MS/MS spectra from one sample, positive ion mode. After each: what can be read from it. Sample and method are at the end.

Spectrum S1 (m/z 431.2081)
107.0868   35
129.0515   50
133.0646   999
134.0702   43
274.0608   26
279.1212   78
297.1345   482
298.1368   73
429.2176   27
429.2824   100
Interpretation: Best ion formula, uncertain: C24H31O7+. Elutes at 415 s.
Peak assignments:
  133.0646 C9H9O+
  279.1212 C15H19O5+ (C9H12O2 lost)
  297.1345 C15H21O6+ (C9H10O lost)

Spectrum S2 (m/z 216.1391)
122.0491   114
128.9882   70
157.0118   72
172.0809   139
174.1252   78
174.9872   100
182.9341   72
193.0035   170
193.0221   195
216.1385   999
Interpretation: Best ion formula, uncertain: C14H18NO+. A better scan would help confirm this. Elutes at 404 s.

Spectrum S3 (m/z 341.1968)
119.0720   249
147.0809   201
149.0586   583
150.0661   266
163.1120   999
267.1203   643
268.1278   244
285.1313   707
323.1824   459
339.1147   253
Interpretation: Likely formula C18H28O6 ([M+H]+, ion C18H29O6+). A better scan would help confirm this. Elutes at 421 s.
Candidates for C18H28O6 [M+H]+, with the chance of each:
  CC(C)(C)c1cc(CCC(=O)OCC(CO)(CO)CO)ccc1O (in silico): 19%
  not listed: 81%
Peak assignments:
  147.0809 C10H11O+ (C8H18O5 lost)
  149.0586 C9H9O2+ (C9H20O4 lost)
  163.1120 C11H15O+ (C7H14O5 lost)
  267.1203 C14H19O5+ (C4H10O lost)
  285.1313 C14H21O6+ (C4H8 lost)
  323.1824 C18H27O5+ (H2O lost)

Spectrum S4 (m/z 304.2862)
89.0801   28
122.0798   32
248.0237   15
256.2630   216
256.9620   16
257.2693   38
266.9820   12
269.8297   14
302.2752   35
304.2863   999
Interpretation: Composition C17H38NO3+; not identified further. A better scan would help confirm this. Elutes at 427 s.
Peak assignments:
  122.0798 C4H12NO3+ (C13H26 lost)
  256.2630 C16H34NO+ (CH4O2 lost)
  304.2863 precursor

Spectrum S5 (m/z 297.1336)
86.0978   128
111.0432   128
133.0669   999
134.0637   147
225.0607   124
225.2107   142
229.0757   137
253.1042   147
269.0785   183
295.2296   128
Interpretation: Unknown. Elutes at 415 s.

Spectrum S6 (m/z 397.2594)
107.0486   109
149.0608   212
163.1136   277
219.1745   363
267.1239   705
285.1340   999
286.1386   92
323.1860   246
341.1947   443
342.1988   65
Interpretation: [M+H]+ of C22H36O6; a weak lead is CC(C)(C)c1cc(CCC(=O)OCC(CO)(CO)CO)cc(C(C)(C)C)c1O or something close to it. Class: Fatty Acyls. Elutes at 420 s.
Candidates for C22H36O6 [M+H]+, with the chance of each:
  CC(C)(C)c1cc(CCC(=O)OCC(CO)(CO)CO)cc(C(C)(C)C)c1O: 49%
  not listed: 51%
Peak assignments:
  107.0486 C7H7O+
  149.0608 C9H9O2+
  219.1745 C15H23O+ (C7H14O5 lost)
  267.1239 C14H19O5+ (C8H18O lost)
  285.1340 C14H21O6+ (C8H16 lost)
  323.1860 C18H27O5+ (C4H10O lost)
  341.1947 C18H29O6+ (C4H8 lost)

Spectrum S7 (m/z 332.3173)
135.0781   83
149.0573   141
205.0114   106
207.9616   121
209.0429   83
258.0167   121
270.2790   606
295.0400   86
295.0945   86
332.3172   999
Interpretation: Best ion formula, uncertain: C19H42NO3+. A better scan would help confirm this. Elutes at 425 s.

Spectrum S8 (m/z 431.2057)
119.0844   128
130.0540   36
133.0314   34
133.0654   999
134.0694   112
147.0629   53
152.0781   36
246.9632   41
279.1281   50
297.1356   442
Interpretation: Best ion formula, uncertain: C24H31O7+. Elutes at 427 s.
Peak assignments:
  119.0844 C9H11+
  133.0654 C9H9O+
  297.1356 C15H21O6+ (C9H10O lost)

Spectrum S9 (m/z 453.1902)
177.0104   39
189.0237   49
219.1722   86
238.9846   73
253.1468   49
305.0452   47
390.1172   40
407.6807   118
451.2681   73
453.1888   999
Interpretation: Best ion formula, uncertain: C24H30NaO7+. This ion alone may not settle the call. Elutes at 428 s.

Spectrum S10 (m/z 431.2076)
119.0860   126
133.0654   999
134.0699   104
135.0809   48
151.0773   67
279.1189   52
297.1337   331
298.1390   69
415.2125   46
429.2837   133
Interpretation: Best ion formula, uncertain: C24H31O7+. Elutes at 416 s.
Peak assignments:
  119.0860 C9H11+
  133.0654 C9H9O+
  135.0809 C9H11O+
  297.1337 C15H21O6+ (C9H10O lost)

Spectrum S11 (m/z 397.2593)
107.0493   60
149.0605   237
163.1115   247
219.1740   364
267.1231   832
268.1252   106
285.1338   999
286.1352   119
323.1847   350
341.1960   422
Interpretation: [M+H]+ of C22H36O6; a weak lead is CC(C)(C)c1cc(CCC(=O)OCC(CO)(CO)CO)cc(C(C)(C)C)c1O or something close to it. Class: Fatty Acyls. Elutes at 419 s.
Candidates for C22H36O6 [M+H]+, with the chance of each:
  CC(C)(C)c1cc(CCC(=O)OCC(CO)(CO)CO)cc(C(C)(C)C)c1O: 49%
  not listed: 51%
Peak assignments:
  107.0493 C7H7O+
  149.0605 C9H9O2+
  163.1115 C11H15O+
  219.1740 C15H23O+ (C7H14O5 lost)
  267.1231 C14H19O5+ (C8H18O lost)
  285.1338 C14H21O6+ (C8H16 lost)
  323.1847 C18H27O5+ (C4H10O lost)
  341.1960 C18H29O6+ (C4H8 lost)

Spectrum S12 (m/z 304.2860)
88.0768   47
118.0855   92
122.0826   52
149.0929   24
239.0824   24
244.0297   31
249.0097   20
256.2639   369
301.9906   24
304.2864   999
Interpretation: Composition C17H38NO3+; not identified further. A better scan would help confirm this. Elutes at 424 s.
Peak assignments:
  88.0768 C4H10NO+
  118.0855 C5H12NO2+ (C12H26O lost)
  256.2639 C16H34NO+ (CH4O2 lost)
  304.2864 precursor

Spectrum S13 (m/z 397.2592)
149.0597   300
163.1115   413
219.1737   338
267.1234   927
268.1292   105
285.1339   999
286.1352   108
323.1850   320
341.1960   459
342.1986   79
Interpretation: [M+H]+ of C22H36O6; a weak lead is CC(C)(C)c1cc(CCC(=O)OCC(CO)(CO)CO)cc(C(C)(C)C)c1O or something close to it. Class: Fatty Acyls. Elutes at 418 s.
Candidates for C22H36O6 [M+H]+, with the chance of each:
  CC(C)(C)c1cc(CCC(=O)OCC(CO)(CO)CO)cc(C(C)(C)C)c1O: 49%
  not listed: 51%
Peak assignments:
  149.0597 C9H9O2+
  163.1115 C11H15O+
  219.1737 C15H23O+ (C7H14O5 lost)
  267.1234 C14H19O5+ (C8H18O lost)
  285.1339 C14H21O6+ (C8H16 lost)
  323.1850 C18H27O5+ (C4H10O lost)
  341.1960 C18H29O6+ (C4H8 lost)

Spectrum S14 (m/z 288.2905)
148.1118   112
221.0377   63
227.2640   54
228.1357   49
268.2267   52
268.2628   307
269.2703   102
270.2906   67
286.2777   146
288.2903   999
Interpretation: Best ion formula, uncertain: C17H38NO2+. Elutes at 428 s.

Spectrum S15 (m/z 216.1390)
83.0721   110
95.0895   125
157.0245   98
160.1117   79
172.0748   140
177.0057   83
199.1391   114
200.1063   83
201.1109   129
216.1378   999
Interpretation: Likely formula C14H17NO ([M+H]+, ion C14H18NO+). Elutes at 403 s.

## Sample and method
Sample origin: Mus musculus
Acquired on: Bruker impact HD (Q-TOF)
Time: embryonic day 17.5
Material: fetal liver
Project: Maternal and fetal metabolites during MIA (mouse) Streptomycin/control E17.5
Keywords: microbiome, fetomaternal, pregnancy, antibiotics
